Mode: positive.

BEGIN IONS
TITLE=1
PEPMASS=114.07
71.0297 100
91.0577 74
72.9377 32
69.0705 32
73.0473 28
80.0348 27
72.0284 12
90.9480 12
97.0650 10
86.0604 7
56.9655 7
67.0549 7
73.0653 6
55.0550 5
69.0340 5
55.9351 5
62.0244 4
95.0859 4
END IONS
Low-mass fragments fit 73.0653 C4H9O+, 69.0705 C5H9+, 67.0549 C5H7+. No formula scored well. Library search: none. tR 138 s.

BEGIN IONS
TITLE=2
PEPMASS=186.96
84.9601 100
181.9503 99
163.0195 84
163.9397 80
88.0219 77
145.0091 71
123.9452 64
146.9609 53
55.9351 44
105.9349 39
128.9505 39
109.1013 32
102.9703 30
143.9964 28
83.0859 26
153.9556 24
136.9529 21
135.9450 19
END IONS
Likely inorganic or metal-containing ion. This scan alone may not settle the call. Estimated probability 0.78. tR 138 s.

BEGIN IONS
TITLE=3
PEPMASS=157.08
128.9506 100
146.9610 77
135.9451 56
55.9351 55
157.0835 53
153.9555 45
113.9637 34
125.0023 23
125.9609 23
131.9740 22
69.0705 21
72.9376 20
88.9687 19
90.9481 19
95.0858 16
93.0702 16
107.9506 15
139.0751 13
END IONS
Low-mass fragments fit 95.0858 C7H11+, 93.0702 C7H9+, 69.0705 C5H9+. No formula scored well. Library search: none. tR 138 s.

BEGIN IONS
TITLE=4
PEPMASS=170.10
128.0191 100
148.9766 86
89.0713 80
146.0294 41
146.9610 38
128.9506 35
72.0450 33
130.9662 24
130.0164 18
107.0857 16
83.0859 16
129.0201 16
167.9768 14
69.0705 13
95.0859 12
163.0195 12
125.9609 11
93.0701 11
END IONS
Low-mass fragments fit 107.0857 C8H11+, 95.0859 C7H11+, 93.0701 C7H9+, 89.0713 C3H9N2O+, 83.0859 C6H11+, 69.0705 C5H9+. No formula scored well. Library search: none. tR 139 s.

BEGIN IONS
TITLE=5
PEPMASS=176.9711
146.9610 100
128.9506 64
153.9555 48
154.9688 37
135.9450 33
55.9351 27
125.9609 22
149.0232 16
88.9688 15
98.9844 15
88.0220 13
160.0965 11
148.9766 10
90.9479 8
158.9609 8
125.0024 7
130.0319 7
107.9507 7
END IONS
Likely inorganic or metal-containing ion. Estimated probability 0.80. tR 141 s.

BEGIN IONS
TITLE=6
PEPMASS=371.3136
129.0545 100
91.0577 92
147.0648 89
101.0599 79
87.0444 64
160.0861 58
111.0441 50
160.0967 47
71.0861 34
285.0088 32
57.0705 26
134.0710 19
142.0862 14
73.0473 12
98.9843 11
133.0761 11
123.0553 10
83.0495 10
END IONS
Low-mass fragments fit 142.0862 C7H12NO2+, 133.0761 C8H9N2+, 123.0553 C6H7N2O+, 111.0441 C6H7O2+, 101.0599 C5H9O2+, 87.0444 C4H7O2+, 83.0495 C5H7O+, 71.0861 C5H11+, 57.0705 C4H9+. No formula scored well. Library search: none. tR 141 s.

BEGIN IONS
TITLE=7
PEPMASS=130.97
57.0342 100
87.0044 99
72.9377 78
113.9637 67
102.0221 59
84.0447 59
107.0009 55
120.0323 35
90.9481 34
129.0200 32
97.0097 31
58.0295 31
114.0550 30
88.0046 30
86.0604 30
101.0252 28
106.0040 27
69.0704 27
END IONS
No formula scored well. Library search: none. tR 142 s.

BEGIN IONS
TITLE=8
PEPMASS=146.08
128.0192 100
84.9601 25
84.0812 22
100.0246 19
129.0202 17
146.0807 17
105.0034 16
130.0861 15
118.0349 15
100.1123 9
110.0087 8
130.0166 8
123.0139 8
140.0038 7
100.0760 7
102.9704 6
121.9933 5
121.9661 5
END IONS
Low-mass fragments fit 100.0760 C5H10NO+, 84.0812 C5H10N+. Possible markers: 84.0812 (lysine or pipecolate immonium). No formula scored well. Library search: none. tR 146 s.

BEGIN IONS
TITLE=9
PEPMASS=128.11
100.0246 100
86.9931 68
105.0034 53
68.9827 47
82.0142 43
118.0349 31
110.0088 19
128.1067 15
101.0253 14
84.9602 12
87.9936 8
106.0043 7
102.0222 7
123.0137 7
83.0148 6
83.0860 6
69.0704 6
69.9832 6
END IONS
No formula scored well. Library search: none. tR 147 s.

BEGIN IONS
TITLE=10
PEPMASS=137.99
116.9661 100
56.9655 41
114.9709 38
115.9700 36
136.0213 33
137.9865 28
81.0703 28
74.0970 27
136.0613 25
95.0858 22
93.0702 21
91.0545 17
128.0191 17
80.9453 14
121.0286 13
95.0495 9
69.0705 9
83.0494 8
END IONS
No formula scored well. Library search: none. tR 147 s.

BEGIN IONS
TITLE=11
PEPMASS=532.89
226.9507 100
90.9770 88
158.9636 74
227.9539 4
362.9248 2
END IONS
Likely inorganic or metal-containing ion. Estimated probability 0.80. tR 152 s.

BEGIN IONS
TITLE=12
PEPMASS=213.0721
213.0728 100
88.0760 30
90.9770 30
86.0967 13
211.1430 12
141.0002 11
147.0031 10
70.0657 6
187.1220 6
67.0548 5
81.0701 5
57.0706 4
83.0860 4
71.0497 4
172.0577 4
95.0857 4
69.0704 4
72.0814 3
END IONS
Low-mass fragments fit 83.0860 C6H11+, 81.0701 C6H9+, 71.0497 C4H7O+, 69.0704 C5H9+, 67.0548 C5H7+, 57.0706 C4H9+. No formula scored well. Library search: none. tR 153 s.

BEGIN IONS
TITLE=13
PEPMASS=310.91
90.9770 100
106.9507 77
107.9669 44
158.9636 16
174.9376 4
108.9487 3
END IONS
Likely inorganic or metal-containing ion. Estimated probability 0.80. tR 155 s.

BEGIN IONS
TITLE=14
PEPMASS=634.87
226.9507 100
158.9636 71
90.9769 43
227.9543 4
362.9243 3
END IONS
Likely inorganic or metal-containing ion. Estimated probability 0.80. tR 160 s.

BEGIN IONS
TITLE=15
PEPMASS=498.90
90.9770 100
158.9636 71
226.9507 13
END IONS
Likely salt cluster ion: C7H3O10F6Na6+. Estimated probability 0.96. tR 161 s.

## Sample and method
Organism: Nostoc punctiforme
Mass spectrometer: Q Exactive
Preparation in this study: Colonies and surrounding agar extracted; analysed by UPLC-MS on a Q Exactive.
Run details: strain: ATCC 29133 (PCC 73102); extract: colony and surrounding agar; medium: BG11 agar (with nitrogen); genotype: wild type
Study: Nostoc punctiforme ATCC 29133
